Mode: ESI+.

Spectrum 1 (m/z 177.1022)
strong (>30%): 177.102 [C10H13N2O+ (precursor)]
medium (5-30%): 80.050 [C5H6N+ loss of C5H7NO] 98.060 [C5H8NO+ loss of C5H5N] 117.055 136.048
weak (<5%): 85.029 114.091 118.065 146.060 [C9H8NO+ loss of CH5N] 149.071
Interpretation: The ion is C10H13N2O+. Likely class: Pyridines and derivatives. Elutes at 1.8 min.

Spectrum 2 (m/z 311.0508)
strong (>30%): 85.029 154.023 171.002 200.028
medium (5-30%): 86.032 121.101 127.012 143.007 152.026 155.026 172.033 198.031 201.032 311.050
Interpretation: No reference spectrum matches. Candidate ion formulas, none certain: C12H11N2O8+ (58% of fragment height). The first would be C12H10N2O8 as [M+H]+. Fragments with one fitting formula: 85.029 C4H5O2+. Elutes at 1.9 min.

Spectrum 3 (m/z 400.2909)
strong (>30%): 58.066 59.050 [C3H7O+] 89.060 [C4H9O2+] 103.076 [C5H11O2+] 119.049 [C8H7O+] 147.101 [C7H15O3+] 383.264 [C18H39O8+ loss of NH3]
medium (5-30%): 101.060 [C5H9O2+] 133.086 [C6H13O3+] 140.143 161.117 [C8H17O3+] 191.128 [C9H19O4+] 205.143 [C10H21O4+ loss of C8H21NO4] 300.278
Interpretation: Best ion formula, uncertain: C18H42NO8+. Likely class: Organooxygen compounds. Elutes at 1.8 min.

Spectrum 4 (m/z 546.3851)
strong (>30%): 59.050 [C3H7O+] 89.060 [C4H9O2+] 133.086 [C6H13O3+]
medium (5-30%): 87.045 [C4H7O2+] 101.060 [C5H9O2+] 103.076 [C5H11O2+] 147.101 [C7H15O3+] 161.117 [C8H17O3+] 177.112 [C8H17O4+] 191.128 [C9H19O4+] 205.144 [C10H21O4+] 529.358 546.390 [C25H56NO11+ (precursor)]
weak (<5%): 249.169
Interpretation: Best ion formula, uncertain: C25H56NO11+. Elutes at 1.9 min.
Possible structures for C25H52O11 [M+NH4]+ (probability): CCCCOCCOCCOCCOCCOCCOCCOCCOCCOCCOCCOC, p=24% | not listed, p=76%

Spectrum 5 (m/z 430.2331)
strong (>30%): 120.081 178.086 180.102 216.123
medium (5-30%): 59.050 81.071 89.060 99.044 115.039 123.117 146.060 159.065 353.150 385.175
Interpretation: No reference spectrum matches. No confident formula. Precursor loses C2H7N to 385.175. Fragments with one fitting formula: 123.117 C9H15+, 120.081 C8H10N+, 115.039 C5H7O3+, 99.044 C5H7O2+, 89.060 C4H9O2+, 81.071 C6H9+. Elutes at 1.9 min.

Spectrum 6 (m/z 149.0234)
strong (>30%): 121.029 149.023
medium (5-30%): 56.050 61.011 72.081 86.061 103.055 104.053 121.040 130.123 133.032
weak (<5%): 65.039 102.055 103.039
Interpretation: The ion is C8H5O3+. Elutes at 1.7 min.

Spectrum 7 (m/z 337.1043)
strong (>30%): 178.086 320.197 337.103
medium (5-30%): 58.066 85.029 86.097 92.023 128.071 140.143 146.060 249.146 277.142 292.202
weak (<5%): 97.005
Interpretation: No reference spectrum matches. No confident formula. Fragments with one fitting formula: 128.071 C6H10NO2+, 86.097 C5H12N+, 85.029 C4H5O2+. Elutes at 1.8 min.

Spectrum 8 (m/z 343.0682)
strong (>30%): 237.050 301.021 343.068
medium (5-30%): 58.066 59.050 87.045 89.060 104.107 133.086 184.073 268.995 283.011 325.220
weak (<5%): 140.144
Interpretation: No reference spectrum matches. No confident formula. Precursor loses C3H6 to 301.021. Fragments with one fitting formula: 133.086 C6H13O3+, 104.107 C5H14NO+, 89.060 C4H9O2+, 87.045 C4H7O2+. Elutes at 1.8 min.

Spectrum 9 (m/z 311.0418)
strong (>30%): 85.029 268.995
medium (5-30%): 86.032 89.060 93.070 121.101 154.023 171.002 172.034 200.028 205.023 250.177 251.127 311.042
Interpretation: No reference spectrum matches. No confident formula. Precursor loses C3H6 to 268.995. Fragments with one fitting formula: 93.070 C7H9+, 89.060 C4H9O2+, 85.029 C4H5O2+. Elutes at 1.8 min.

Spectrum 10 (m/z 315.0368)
strong (>30%): 315.037 [C7H18NaO8P2+ (precursor)]
medium (5-30%): 85.029 [C4H5O2+] 118.987 [CH5NaO3P+ loss of C6H13O5P] 219.039 283.011 [C6H14NaO7P2+ loss of CH4O]
weak (<5%): 58.066 60.081 97.005 189.029 [C5H11NaO4P+ loss of C2H7O4P] 197.057 237.050 255.158
Interpretation: Likely formula C7H18O8P2 ([M+Na]+, ion C7H18NaO8P2+). Elutes at 1.7 min.

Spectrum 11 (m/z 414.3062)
strong (>30%): 59.050 [C3H7O+] 89.060 [C4H9O2+] 103.076 [C5H11O2+] 397.280
medium (5-30%): 87.045 [C4H7O2+] 101.060 [C5H9O2+] 101.096 [C6H13O+] 117.091 [C6H13O2+] 133.086 [C6H13O3+] 145.122 [C8H17O2+] 147.101 [C7H15O3+] 161.117 [C8H17O3+] 205.144 [C10H21O4+] 219.159
Interpretation: Likely formula C19H40O8 ([M+NH4]+, ion C19H44NO8+). Elutes at 1.9 min.
Possible structures for C19H40O8 [M+NH4]+ (probability): CCCCOCCOCCOCCOCCOCCOCCOCCOC, p=23% | not listed, p=77%

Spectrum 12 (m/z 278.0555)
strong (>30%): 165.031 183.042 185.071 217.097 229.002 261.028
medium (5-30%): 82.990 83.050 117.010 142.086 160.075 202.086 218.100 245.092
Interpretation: Best ion formula, uncertain: C6H18NO7P2+. Elutes at 1.7 min.

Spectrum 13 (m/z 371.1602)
strong (>30%): 120.081 [C8H10N+] 146.060 [C9H8NO+] 178.086 [C10H12NO2+ loss of C10H11NO3]
medium (5-30%): 58.066 [C3H8N+] 59.050 [C3H7O+] 89.060 133.086 140.143 166.086 [C9H12NO2+]
weak (<5%): 103.076 119.073 134.097 179.090 223.034
Interpretation: [M+H]+ of C20H22N2O5; probably COC(=O)NC(Cc1ccccc1)C(=O)NC(Cc1ccccc1)C(=O)O or a near isomer. Elutes at 1.7 min.
Possible structures for C20H22N2O5 [M+H]+ (probability): COC(=O)NC(Cc1ccccc1)C(=O)NC(Cc1ccccc1)C(=O)O, p=76% | not listed, p=24%

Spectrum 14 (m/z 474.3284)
strong (>30%): 58.066 89.060 [C4H9O2+] 133.086 [C6H13O3+] 300.277
medium (5-30%): 59.050 [C3H7O+] 87.045 [C4H7O2+] 103.076 [C5H11O2+] 140.143 147.102 [C7H15O3+] 177.112 [C8H17O4+] 191.128 [C9H19O4+] 457.301 [C21H45O10+ loss of NH3] 460.410 474.331 [C21H48NO10+ (precursor)]
Interpretation: Best ion formula, uncertain: C21H48NO10+. Elutes at 1.8 min.

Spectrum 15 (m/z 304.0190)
strong (>30%): 136.022 [C7H6NS+ loss of C8H5ClO2] 169.005 [C8H6ClO2+ loss of C7H5NS] 304.020 [C15H11ClNO2S+ (precursor)]
medium (5-30%): 58.066 85.029 [C4H5O2+] 102.092 113.015 [C6H6Cl+ loss of C9H5NO2S] 113.060 140.143 141.010 [C7H6ClO+ loss of C8H5NOS] 198.123 272.160
weak (<5%): 91.055 [C7H7+] 99.044 [C5H7O2+]
Interpretation: Best ion formula, uncertain: C15H11ClNO2S+. Elutes at 1.7 min.

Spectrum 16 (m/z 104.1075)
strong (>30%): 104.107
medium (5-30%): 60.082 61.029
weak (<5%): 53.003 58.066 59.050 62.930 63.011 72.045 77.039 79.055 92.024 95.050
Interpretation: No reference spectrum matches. No confident formula. Precursor loses C2H6O to 58.066. Elutes at 1.8 min.

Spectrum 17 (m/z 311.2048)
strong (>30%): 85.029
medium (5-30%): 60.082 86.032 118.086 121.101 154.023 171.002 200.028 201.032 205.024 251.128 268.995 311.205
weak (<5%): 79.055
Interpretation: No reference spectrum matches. No confident formula. Fragments with one fitting formula: 121.101 C9H13+, 118.086 C5H12NO2+, 85.029 C4H5O2+. Elutes at 1.7 min.

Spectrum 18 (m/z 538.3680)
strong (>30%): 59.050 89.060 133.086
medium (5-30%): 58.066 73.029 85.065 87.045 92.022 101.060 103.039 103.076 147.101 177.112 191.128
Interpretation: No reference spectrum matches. No confident formula. Fragments with one fitting formula: 133.086 C6H13O3+, 103.076 C5H11O2+, 103.039 C4H7O3+, 101.060 C5H9O2+, 89.060 C4H9O2+, 87.045 C4H7O2+, 85.065 C5H9O+, 73.029 C3H5O2+, 58.066 C3H8N+. Elutes at 1.8 min.

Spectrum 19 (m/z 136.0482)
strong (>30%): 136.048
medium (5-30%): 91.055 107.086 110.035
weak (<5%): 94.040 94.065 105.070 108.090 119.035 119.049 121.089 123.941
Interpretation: Best ion formula, uncertain: C4H7N3NaO+. A better scan would help confirm this. Elutes at 1.7 min.

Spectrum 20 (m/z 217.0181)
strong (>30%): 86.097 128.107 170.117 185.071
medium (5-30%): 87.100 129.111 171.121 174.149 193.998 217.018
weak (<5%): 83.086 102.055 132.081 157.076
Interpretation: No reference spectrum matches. No confident formula. Elutes at 1.8 min.

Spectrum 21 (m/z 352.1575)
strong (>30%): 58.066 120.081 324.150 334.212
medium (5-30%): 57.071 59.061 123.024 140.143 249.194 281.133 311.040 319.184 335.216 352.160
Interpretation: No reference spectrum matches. No confident formula. Fragments with one fitting formula: 140.143 C9H18N+, 120.081 C8H10N+, 59.061 C2H7N2+. Elutes at 1.8 min.

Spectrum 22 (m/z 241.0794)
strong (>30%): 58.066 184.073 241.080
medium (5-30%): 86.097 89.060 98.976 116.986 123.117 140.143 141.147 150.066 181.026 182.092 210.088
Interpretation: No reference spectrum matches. No confident formula. Fragments with one fitting formula: 150.066 C7H8N3O+, 89.060 C4H9O2+, 86.097 C5H12N+. Elutes at 1.7 min.

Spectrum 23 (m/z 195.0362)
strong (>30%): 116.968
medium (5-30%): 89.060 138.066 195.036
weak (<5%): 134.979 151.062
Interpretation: Reads as inorganic or metal-containing ion. Elutes at 1.7 min.

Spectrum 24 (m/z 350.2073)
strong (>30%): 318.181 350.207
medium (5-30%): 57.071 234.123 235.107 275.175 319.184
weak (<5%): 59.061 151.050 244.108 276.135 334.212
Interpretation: Likely formula C18H27N3O4 ([M+H]+, ion C18H28N3O4+). Elutes at 1.9 min.

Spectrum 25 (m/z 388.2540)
strong (>30%): 89.060 [C4H9O2+ (*CCOCCO)] 116.968 133.086 [C6H13O3+ (*CCOCCOCCO)] 195.036 371.227
medium (5-30%): 58.066 87.045 [C4H7O2+] 114.066 140.143 177.112 [C8H17O4+ (*CCOCCOCCOCCO)] 372.230
weak (<5%): 90.064 283.174 371.275
Interpretation: Likely Octaethylene glycol, OCCOCCOCCOCCOCCOCCOCCOCCO (C16H34O9, [M+NH4]+). Elutes at 1.7 min.
Possible structures for C16H34O9 [M+NH4]+ (probability): Octaethylene glycol, OCCOCCOCCOCCOCCOCCOCCOCCO, p=78% | not listed, p=22%

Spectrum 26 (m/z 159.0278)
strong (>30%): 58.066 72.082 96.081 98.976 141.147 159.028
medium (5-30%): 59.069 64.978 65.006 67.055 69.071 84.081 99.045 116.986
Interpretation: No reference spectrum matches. No confident formula. Fragments with one fitting formula: 99.045 C5H7O2+. Elutes at 1.7 min.

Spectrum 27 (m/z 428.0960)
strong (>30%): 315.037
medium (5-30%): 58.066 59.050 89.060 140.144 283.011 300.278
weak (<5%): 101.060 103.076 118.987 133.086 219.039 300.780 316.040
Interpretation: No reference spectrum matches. No confident formula. Fragments with one fitting formula: 140.144 C9H18N+, 89.060 C4H9O2+. Elutes at 1.8 min.

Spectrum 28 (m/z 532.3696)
strong (>30%): 59.050 [C3H7O+] 89.060 [C4H9O2+] 133.086 [C6H13O3+] 532.370 [C24H54NO11+ (precursor)]
medium (5-30%): 87.045 [C4H7O2+] 101.060 [C5H9O2+] 103.076 [C5H11O2+] 147.101 [C7H15O3+] 177.112 [C8H17O4+] 191.128 [C9H19O4+] 515.343 [C24H51O11+ loss of NH3]
weak (<5%): 73.029 [C3H5O2+] 235.154 516.346
Interpretation: Likely formula C24H50O11 ([M+NH4]+, ion C24H54NO11+). Elutes at 1.8 min.
Possible structures for C24H50O11 [M+NH4]+ (probability): COCCOCCOCCOCCOCCOCCOCCOCCOCCOCCOC(C)C, p=17% | not listed, p=83%

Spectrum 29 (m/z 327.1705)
strong (>30%): 120.081 [C8H10N+] 180.102 [C10H14NO2+ loss of C9H9NO]
medium (5-30%): 89.060 133.086 327.170 [C19H23N2O3+ (precursor)]
weak (<5%): 58.066 [C3H8N+] 85.029 99.044 114.067 121.084 140.143 168.077
Interpretation: [M+H]+ of C19H22N2O3; probably COC(=O)C(Cc1ccccc1)NC(=O)C(N)Cc1ccccc1 or a near isomer. Elutes at 1.7 min.
Possible structures for C19H22N2O3 [M+H]+ (probability): COC(=O)C(Cc1ccccc1)NC(=O)C(N)Cc1ccccc1, p=77% | not listed, p=23%

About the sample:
Organism or sample type: Homo sapiens
Mass spectrometer: Q-Exactive MS
Study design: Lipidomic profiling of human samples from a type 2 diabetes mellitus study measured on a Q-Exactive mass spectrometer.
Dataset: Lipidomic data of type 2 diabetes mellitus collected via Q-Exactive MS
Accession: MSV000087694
